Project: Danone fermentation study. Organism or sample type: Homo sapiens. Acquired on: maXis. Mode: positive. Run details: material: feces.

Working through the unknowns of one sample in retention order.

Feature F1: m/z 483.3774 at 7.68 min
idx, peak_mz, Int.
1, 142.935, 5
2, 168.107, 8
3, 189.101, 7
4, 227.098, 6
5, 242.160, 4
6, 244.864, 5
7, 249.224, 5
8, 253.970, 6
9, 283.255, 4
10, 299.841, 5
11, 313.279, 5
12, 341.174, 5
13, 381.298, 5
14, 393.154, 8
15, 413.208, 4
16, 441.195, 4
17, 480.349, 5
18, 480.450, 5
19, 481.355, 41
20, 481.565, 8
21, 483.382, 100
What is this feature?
Ion formula probably C30H52NaO3+. A better scan would help confirm this.

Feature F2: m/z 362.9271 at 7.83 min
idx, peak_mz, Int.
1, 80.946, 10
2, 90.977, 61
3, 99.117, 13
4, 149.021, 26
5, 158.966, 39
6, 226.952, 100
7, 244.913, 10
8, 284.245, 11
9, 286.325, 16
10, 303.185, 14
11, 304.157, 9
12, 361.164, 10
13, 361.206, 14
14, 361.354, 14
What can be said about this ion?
Likely inorganic or metal-containing ion.

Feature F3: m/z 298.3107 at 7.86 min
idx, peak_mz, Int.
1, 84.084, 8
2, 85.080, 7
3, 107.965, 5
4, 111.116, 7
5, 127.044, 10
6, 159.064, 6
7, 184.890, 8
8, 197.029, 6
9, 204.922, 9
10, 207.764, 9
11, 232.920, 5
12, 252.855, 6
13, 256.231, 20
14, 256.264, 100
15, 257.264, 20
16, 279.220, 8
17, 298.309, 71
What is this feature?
C19H40NO+; most likely C19H39NO as [M+H]+. No structure assigned.
Peak assignments: 298.309: precursor; 256.264: C16H34NO+ loss of C3H6; 111.116: C8H15+
Chance of each structure for C19H39NO [M+H]+: Hexadecanoic acid propylamide, CCCCCCCCCCCCCCCC(=O)NCCC: 8%; Palmitoylisopropylamide, CCCCCCCCCCCCCCCC(=O)NC(C)C: 5%; none of these: 87%

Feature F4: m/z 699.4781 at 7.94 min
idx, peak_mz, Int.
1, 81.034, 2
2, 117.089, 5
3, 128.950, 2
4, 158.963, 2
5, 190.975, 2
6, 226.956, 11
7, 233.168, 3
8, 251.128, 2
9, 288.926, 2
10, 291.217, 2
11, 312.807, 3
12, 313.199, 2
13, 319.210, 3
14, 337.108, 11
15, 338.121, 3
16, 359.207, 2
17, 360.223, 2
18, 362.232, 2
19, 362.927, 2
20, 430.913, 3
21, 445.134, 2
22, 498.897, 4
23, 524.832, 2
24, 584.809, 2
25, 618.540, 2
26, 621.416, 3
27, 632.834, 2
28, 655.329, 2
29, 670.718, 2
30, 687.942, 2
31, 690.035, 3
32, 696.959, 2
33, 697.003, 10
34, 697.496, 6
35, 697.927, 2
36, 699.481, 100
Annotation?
Ion formula probably C40H68NaO8+. Another ion of the same compound would help confirm this.

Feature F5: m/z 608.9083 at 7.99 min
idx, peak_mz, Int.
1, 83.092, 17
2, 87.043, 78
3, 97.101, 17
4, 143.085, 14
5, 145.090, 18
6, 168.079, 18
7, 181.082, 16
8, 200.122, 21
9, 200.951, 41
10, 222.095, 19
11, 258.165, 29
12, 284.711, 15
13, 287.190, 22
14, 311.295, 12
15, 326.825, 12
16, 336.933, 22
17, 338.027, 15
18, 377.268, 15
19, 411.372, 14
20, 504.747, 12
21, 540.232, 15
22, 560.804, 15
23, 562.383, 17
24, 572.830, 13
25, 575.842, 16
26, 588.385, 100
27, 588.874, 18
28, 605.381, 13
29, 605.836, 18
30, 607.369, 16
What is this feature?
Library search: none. No formula scored well. Fragments with one fitting formula: 143.085 C11H11+, 97.101 C7H13+, 87.043 C4H7O2+.

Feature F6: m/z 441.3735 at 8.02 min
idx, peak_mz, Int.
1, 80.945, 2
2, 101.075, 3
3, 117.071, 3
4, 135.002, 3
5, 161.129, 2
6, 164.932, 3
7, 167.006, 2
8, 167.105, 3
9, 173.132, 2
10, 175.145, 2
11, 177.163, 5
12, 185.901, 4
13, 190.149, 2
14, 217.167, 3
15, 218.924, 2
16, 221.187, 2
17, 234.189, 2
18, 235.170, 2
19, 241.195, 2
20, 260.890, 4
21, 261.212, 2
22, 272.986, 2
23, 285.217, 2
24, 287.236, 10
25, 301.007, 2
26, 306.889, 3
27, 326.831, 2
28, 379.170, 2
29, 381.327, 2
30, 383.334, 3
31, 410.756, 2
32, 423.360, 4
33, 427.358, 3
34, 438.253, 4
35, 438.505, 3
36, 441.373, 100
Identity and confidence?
The ion is C30H49O2+.

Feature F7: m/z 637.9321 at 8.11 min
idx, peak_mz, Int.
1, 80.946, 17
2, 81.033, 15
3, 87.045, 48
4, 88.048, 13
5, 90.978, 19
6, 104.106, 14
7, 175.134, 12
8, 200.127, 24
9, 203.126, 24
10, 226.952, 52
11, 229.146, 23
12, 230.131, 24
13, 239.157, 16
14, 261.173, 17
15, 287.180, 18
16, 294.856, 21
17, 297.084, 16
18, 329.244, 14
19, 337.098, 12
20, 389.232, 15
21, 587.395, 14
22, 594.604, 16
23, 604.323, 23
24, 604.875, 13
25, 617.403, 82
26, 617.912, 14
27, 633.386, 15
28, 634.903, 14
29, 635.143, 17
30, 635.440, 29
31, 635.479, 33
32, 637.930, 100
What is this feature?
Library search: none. No formula scored well. Fragments with one fitting formula: 104.106 C5H14NO+, 87.045 C4H7O2+. Possible markers: 104.106 (choline).

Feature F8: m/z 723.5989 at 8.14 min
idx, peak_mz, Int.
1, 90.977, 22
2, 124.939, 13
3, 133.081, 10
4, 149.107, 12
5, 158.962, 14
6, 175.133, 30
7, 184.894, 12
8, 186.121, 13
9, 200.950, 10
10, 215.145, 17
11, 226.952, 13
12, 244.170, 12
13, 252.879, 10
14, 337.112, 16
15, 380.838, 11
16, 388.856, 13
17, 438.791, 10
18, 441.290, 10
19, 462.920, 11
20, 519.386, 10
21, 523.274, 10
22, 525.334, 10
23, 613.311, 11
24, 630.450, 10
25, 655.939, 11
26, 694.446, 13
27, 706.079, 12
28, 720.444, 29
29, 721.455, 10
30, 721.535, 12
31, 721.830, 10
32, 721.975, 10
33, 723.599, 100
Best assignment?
Ion formula probably C44H80N2NaO4+. Another ion of the same compound would help confirm this. Much of the strong signal is not assigned to this ion.

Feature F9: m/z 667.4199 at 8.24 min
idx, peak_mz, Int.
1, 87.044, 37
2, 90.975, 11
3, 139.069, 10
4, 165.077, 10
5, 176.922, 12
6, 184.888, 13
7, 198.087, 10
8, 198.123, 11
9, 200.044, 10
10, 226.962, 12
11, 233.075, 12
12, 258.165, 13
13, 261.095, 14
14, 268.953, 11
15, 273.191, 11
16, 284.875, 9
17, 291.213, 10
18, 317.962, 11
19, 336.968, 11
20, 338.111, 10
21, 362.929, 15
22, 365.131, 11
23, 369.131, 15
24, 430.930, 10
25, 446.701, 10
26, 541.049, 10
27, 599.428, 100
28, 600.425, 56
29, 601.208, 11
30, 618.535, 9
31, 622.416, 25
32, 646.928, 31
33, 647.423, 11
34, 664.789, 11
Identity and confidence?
Ion formula probably C38H60NaO8+. A better scan would help confirm this.

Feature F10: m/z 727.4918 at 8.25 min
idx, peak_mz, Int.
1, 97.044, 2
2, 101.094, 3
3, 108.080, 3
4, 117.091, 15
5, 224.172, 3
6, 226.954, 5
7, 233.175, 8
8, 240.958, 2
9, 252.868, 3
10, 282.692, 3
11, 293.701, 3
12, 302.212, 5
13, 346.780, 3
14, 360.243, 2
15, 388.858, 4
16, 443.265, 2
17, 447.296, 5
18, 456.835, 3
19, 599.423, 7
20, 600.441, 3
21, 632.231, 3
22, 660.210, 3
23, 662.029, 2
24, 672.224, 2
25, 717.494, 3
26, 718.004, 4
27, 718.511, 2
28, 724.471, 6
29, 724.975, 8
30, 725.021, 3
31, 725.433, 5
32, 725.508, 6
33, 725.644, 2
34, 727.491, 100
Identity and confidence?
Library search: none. No formula scored well. Fragments with one fitting formula: 117.091 C6H13O2+, 108.080 C7H10N+.

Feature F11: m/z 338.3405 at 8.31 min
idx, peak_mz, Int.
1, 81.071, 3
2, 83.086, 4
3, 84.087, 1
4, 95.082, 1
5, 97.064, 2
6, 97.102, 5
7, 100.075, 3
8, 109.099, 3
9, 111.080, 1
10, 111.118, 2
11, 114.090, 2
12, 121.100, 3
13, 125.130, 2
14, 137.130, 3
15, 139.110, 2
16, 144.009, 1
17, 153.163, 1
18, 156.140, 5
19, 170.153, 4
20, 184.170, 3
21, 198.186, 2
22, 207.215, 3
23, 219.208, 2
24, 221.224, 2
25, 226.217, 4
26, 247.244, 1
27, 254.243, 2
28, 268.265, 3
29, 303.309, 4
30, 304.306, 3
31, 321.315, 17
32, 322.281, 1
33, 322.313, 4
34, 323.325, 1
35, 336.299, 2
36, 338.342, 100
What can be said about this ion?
Likely the lipid FA 22:1 amide (C22H43NO, [M+H]+).

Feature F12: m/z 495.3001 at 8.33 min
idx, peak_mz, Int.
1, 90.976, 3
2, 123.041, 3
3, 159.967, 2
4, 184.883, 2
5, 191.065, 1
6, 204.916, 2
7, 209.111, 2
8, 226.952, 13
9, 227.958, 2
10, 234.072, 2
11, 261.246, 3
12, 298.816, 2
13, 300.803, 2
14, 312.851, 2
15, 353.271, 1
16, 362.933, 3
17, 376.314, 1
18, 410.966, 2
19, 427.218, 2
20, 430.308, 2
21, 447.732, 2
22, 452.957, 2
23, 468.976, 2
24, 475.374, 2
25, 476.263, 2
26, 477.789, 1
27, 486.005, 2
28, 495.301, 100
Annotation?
The ion is C29H45NaO3P+. Another ion of the same compound would help confirm this.

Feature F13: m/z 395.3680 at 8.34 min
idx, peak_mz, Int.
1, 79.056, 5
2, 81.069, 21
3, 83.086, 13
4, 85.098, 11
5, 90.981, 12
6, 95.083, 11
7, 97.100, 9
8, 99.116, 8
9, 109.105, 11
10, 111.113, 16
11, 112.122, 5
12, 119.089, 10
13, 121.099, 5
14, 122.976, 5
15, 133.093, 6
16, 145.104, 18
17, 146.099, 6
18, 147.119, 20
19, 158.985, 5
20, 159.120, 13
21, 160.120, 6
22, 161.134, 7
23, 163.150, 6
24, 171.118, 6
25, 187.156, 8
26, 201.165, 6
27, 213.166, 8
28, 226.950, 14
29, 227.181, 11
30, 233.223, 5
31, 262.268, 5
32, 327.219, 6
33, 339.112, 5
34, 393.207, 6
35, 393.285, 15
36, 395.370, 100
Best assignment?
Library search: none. No formula scored well. Fragments with one fitting formula: 99.116 C7H15+, 83.086 C6H11+.

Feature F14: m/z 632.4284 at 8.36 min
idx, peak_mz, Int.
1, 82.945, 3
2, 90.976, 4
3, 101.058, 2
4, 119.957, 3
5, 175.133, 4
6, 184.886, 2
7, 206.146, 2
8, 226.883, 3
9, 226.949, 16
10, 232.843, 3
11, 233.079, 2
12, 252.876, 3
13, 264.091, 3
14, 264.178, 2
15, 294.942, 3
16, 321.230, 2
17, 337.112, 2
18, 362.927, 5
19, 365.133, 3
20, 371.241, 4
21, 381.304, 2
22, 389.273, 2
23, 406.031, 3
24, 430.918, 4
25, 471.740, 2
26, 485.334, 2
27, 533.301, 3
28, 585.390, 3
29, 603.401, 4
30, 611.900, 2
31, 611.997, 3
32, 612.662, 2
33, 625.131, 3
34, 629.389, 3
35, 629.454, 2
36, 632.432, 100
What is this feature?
Ion formula probably C33H63NO8P+. A better scan would help confirm this.

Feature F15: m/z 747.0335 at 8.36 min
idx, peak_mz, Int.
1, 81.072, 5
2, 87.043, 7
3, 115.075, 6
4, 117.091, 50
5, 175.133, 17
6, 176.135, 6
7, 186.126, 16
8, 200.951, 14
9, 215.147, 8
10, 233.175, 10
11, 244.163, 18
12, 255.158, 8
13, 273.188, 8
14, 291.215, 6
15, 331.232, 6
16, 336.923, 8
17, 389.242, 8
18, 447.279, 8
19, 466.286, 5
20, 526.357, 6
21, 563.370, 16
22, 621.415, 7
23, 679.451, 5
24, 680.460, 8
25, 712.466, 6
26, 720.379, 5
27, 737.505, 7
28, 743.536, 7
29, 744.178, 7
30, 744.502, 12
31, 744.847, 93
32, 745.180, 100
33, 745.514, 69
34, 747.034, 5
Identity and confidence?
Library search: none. No formula scored well. Fragments with one fitting formula: 117.091 C6H13O2+, 87.043 C4H7O2+.

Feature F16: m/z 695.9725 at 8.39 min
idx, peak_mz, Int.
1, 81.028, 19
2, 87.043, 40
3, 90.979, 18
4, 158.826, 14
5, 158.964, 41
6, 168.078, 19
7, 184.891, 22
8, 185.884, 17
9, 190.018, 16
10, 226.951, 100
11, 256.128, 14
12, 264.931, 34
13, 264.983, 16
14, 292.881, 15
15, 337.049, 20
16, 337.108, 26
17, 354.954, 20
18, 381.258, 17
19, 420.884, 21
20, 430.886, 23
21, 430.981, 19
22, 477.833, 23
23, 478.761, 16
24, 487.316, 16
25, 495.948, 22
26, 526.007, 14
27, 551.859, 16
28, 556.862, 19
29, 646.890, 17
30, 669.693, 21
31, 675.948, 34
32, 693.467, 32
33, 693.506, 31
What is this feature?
Likely inorganic or metal-containing ion.
